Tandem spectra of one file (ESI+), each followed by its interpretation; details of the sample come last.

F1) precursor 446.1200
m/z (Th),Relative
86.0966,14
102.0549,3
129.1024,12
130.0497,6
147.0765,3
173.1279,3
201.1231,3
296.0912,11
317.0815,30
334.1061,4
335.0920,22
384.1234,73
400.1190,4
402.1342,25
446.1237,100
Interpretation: Fragments with one fitting formula: 130.0497 C5H8NO3+, 129.1024 C6H13N2O+, 86.0966 C5H12N+. Eluted at 0.9 min.

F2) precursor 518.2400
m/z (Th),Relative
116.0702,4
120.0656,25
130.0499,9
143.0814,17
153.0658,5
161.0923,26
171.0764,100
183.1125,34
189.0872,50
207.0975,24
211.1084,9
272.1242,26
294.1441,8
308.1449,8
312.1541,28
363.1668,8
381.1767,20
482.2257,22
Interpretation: Fragments with one fitting formula: 171.0764 C7H11N2O3+, 161.0923 C6H13N2O3+, 143.0814 C6H11N2O2+, 130.0499 C5H8NO3+, 120.0656 C4H10NO3+. Eluted at 1.0 min.

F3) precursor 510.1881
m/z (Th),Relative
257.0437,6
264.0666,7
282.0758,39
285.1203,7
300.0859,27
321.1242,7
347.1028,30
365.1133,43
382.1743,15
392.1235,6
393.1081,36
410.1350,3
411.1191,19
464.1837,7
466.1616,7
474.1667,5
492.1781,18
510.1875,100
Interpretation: Precursor loses H2O to 492.1781, 2 H2O to 474.1667, CH2O2 to 464.1837. Candidate ion formulas, none certain: C26H28N3O8+ (100% of fragment height). Eluted at 1.2 min.

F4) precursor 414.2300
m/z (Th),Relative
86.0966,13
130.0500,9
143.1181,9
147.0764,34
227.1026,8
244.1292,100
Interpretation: Fragments with one fitting formula: 147.0764 C5H11N2O3+, 143.1181 C7H15N2O+, 130.0500 C5H8NO3+, 86.0966 C5H12N+. Eluted at 1.4 min.

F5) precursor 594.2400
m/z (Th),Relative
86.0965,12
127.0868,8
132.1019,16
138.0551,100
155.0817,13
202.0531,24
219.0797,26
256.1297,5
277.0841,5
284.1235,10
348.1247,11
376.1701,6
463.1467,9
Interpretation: Fragments with one fitting formula: 155.0817 C7H11N2O2+, 138.0551 C7H8NO2+, 132.1019 C6H14NO2+, 127.0868 C6H11N2O+, 86.0965 C5H12N+. Eluted at 1.6 min.

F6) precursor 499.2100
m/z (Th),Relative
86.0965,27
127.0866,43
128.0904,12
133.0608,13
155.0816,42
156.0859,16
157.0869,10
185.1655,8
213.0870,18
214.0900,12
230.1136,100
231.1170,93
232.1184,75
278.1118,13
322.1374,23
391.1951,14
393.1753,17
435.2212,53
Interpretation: Fragments with one fitting formula: 155.0816 C7H11N2O2+, 127.0866 C6H11N2O+, 86.0965 C5H12N+. Eluted at 1.7 min.

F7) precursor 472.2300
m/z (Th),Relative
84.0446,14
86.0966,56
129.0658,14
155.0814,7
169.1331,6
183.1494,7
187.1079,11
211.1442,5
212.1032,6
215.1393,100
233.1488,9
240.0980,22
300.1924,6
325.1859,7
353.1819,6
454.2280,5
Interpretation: Fragments with one fitting formula: 155.0814 C7H11N2O2+, 129.0658 C5H9N2O2+, 86.0966 C5H12N+, 84.0446 C4H6NO+. Eluted at 1.7 min.

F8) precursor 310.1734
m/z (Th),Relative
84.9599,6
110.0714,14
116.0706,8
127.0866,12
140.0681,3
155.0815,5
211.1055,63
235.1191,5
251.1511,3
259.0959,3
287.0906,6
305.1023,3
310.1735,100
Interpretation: [M+Na]+ of C13H25N3O4; a weak lead is Ile-Gly-Val, CCC(C)C(N)C(=O)NCC(=O)NC(C(=O)O)C(C)C or something close to it. Likely class: Polypeptides. Another ion of the same compound would help confirm this. Eluted at 1.8 min.
Peak formulas, by exact mass: m/z 110.0714 C5H8N3+; m/z 116.0706 C5H10NO2+; m/z 127.0866 C6H11N2O+; m/z 140.0681 C5H11NNaO2+; m/z 155.0815 C7H11N2O2+; m/z 211.1055 C8H16N2NaO3+; m/z 310.1735 C13H25N3NaO4+ precursor

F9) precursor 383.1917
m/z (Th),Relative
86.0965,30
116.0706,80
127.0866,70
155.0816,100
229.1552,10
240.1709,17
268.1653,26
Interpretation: Fragments with one fitting formula: 155.0816 C7H11N2O2+, 127.0866 C6H11N2O+, 116.0706 C5H10NO2+, 86.0965 C5H12N+. Candidate ion formulas, none certain: C17H27N4O6+ (98% of fragment height). Eluted at 1.9 min.

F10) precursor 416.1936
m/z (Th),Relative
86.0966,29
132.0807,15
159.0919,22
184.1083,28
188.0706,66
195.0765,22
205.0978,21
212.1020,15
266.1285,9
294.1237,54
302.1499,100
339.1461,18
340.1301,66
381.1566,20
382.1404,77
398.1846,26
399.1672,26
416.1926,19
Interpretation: Likely NC(=O)CC(N)C(=O)N1CCCC1C(=O)NC(Cc1c[nH]c2ccccc12)C(=O)O or a close isomer (C20H25N5O5, [M+H]+). Likely class: Carboxylic acids and derivatives. Eluted at 2.1 min.
Peak formulas, by exact mass: m/z 86.0966 C5H12N+; m/z 132.0807 C9H10N+; m/z 159.0919 C10H11N2+; m/z 184.1083 C8H14N3O2+; m/z 188.0706 C11H10NO2+; m/z 195.0765 C9H11N2O3+; m/z 205.0978 C11H13N2O2+; m/z 266.1285 C16H16N3O+; m/z 294.1237 C17H16N3O2+; m/z 302.1499 C16H20N3O3+; m/z 339.1461 C18H19N4O3+; m/z 340.1301 C18H18N3O4+; m/z 381.1566 C20H21N4O4+; m/z 399.1672 C20H23N4O5+; m/z 416.1926 C20H26N5O5+ precursor
Structure candidates for C20H25N5O5 [M+H]+, most likely first: NC(=O)CC(N)C(=O)N1CCCC1C(=O)NC(Cc1c[nH]c2ccccc12)C(=O)O: 0.75; other: 0.25

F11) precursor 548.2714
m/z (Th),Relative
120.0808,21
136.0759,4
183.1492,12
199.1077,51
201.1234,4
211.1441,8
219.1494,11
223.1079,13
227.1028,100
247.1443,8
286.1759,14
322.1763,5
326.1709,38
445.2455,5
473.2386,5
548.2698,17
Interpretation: Ion C26H38N5O8+, likely [M+H]+ of C26H37N5O8; structure open. Eluted at 2.2 min.
Peak formulas, by exact mass: m/z 120.0808 C8H10N+; m/z 136.0759 C8H10NO+; m/z 183.1492 C10H19N2O+; m/z 199.1077 C9H15N2O3+; m/z 201.1234 C9H17N2O3+; m/z 211.1441 C11H19N2O2+; m/z 219.1494 C13H19N2O+; m/z 223.1079 C11H15N2O3+; m/z 227.1028 C10H15N2O4+; m/z 247.1443 C14H19N2O2+; m/z 286.1759 C13H24N3O4+; m/z 322.1763 C16H24N3O4+; m/z 326.1709 C15H24N3O5+; m/z 445.2455 C23H33N4O5+; m/z 473.2386 C24H33N4O6+; m/z 548.2698 C26H38N5O8+ precursor

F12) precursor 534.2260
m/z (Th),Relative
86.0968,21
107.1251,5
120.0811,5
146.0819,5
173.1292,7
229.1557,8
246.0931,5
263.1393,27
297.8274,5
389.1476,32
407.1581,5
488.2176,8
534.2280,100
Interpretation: Fragments with one fitting formula: 120.0811 C8H10N+, 86.0968 C5H12N+. Eluted at 2.4 min.

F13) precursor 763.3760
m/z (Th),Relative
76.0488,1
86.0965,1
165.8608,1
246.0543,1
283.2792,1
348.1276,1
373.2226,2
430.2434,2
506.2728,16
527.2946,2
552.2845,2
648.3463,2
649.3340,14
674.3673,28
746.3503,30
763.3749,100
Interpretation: Ion C36H52N8NaO9+, likely [M+Na]+ of C36H52N8O9; structure open. Eluted at 2.5 min.
Peak formulas, by exact mass: m/z 86.0965 C5H12N+; m/z 648.3463 C32H47N7NaO6+; m/z 674.3673 C36H48N7O6+; m/z 746.3503 C36H49N7NaO9+; m/z 763.3749 C36H52N8NaO9+ precursor
Structure candidates for C36H52N8O9 [M+Na]+, most likely first: CCC(C)C(NC(=O)C1CCCN1C(=O)CNC(=O)C1CCCN1C(=O)C(N)Cc1ccccc1)C(=O)N1CCCC1C(=O)NC(CC(N)=O)C(=O)O: 0.30; other: 0.70

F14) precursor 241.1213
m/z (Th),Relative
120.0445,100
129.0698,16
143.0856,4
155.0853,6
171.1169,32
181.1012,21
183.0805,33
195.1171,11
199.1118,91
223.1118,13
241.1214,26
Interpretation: The ion is C16H17O2+. Eluted at 4.2 min.
Peak formulas, by exact mass: m/z 129.0698 C10H9+; m/z 143.0856 C11H11+; m/z 155.0853 C12H11+; m/z 171.1169 C13H15+; m/z 181.1012 C14H13+; m/z 183.0805 C13H11O+; m/z 195.1171 C15H15+; m/z 199.1118 C14H15O+; m/z 223.1118 C16H15O+; m/z 241.1214 C16H17O2+ precursor

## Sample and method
The study covers: Pseudomonas, Bacillus
Instrument: Q Exactive
Time: 96 h
Medium: LB agar
Dataset: Pseud Bac timecourse 2
